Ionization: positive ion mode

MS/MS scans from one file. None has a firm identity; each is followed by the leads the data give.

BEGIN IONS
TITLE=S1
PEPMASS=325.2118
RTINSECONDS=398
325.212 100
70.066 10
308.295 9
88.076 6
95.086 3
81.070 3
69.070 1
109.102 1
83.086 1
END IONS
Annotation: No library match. No confident formula. Small ions: 109.102 C8H13+, 95.086 C7H11+, 88.076 C4H10NO+, 83.086 C6H11+, 81.070 C6H9+, 70.066 C4H8N+, 69.070 C5H9+.

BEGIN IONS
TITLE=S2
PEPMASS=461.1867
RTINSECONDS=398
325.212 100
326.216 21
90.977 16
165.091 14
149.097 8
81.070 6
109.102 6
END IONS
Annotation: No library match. No confident formula. Small ions: 165.091 C10H13O2+, 149.097 C10H13O+, 109.102 C8H13+, 81.070 C6H9+.

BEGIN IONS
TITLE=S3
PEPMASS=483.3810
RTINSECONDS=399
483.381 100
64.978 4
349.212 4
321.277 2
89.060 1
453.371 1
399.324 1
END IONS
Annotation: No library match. No confident formula. Mass differences fit CH2O to 453.371. Small ions: 89.060 C4H9O2+.
